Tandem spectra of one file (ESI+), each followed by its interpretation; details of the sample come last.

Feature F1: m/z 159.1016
mz[55.0550]=888 = C4H7+
mz[59.0499]=329 = C3H7O+
mz[67.0549]=361 = C5H7+
mz[71.0498]=279 = C4H7O+
mz[83.0497]=999 = C5H7O+
mz[85.0653]=323 = C5H9O+
mz[91.0547]=395 = C7H7+
mz[105.0702]=520 = C8H9+
mz[107.0858]=471
mz[109.0650]=299 = C7H9O+
mz[117.0700]=506
mz[129.0702]=317
mz[131.0855]=794
mz[144.0933]=620
Likely formula C8H14O3 ([M+H]+, ion C8H15O3+). CE 27.5.

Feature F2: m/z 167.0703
mz[78.0469]=207 = C6H6+•
mz[79.0548]=347 = C6H7+
mz[91.0546]=369 = C7H7+
mz[93.0702]=527 = C7H9+
mz[95.0494]=209 = C6H7O+
mz[105.0701]=192 = C8H9+
mz[107.0494]=149 = C7H7O+
mz[107.0857]=214
mz[121.0166]=162
mz[121.1013]=342
mz[123.0441]=302 = C7H7O2+
mz[131.0855]=171
mz[149.0960]=140
mz[167.0700]=999 = C9H11O3+ precursor
Likely formula C9H10O3 ([M+H]+, ion C9H11O3+). CE 27.5.

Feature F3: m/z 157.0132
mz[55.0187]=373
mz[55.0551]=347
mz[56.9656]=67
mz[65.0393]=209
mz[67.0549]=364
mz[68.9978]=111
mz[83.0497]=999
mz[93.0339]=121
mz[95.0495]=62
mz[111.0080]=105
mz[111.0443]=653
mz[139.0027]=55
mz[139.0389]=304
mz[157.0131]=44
Likely formula C6H4O5 ([M+H]+, ion C6H5O5+). Much of the strong signal is not assigned to this ion. CE 27.5.

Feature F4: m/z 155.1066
mz[67.0549]=379 = C5H7+
mz[69.0706]=515 = C5H9+
mz[70.9585]=85
mz[71.0498]=138 = C4H7O+
mz[72.9377]=174
mz[79.0548]=60 = C6H7+
mz[81.0704]=207 = C6H9+
mz[93.0704]=62 = C7H9+
mz[95.0858]=57 = C7H11+
mz[109.1014]=999 = C8H13+
mz[131.9742]=54
mz[132.9582]=99
mz[137.0957]=39
mz[150.9686]=221
Likely formula C9H14O2 ([M+H]+, ion C9H15O2+). CE 27.5.

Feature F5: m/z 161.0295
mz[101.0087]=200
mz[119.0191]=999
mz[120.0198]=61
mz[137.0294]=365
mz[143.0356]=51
Reads as magnesium adduct ion (MgC4H9O5+). CE 27.5.

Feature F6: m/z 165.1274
mz[55.0550]=999 = C4H7+
mz[67.0549]=438 = C5H7+
mz[79.0547]=446 = C6H7+
mz[81.0704]=995 = C6H9+
mz[91.0546]=456 = C7H7+
mz[93.0703]=831 = C7H9+
mz[95.0859]=665 = C7H11+
mz[105.0701]=518 = C8H9+
mz[107.0858]=353 = C8H11+
mz[109.0650]=302 = C7H9O+
mz[119.0191]=342
mz[119.0855]=369 = C9H11+
mz[123.0806]=426 = C8H11O+
mz[165.1269]=611 = C11H17O+ precursor
Tentative composition C11H17O+. This spectrum alone may not be enough to confirm it. CE 27.5.

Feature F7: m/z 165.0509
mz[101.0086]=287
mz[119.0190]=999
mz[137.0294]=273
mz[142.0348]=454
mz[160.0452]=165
Reads as magnesium adduct ion (MgC6H9N2O2+). CE 27.5.

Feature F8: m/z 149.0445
mz[57.0342]=60 = C3H5O+
mz[61.0291]=889 = C2H5O2+
mz[67.0549]=91
mz[71.0134]=999 = C3H3O2+
mz[85.0289]=352 = C4H5O2+
mz[85.0653]=315
mz[89.0237]=63 = C3H5O3+
mz[91.0546]=160
mz[93.0702]=99
mz[103.0392]=708 = C4H7O3+
mz[107.0857]=73
mz[113.0235]=583 = C5H5O3+
mz[121.0648]=114
mz[131.0854]=107
Likely formula C5H8O5 ([M+H]+, ion C5H9O5+). CE 27.5.

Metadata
Source given for the study: Illicium henryi
Acquired on: Q Exactive
Study: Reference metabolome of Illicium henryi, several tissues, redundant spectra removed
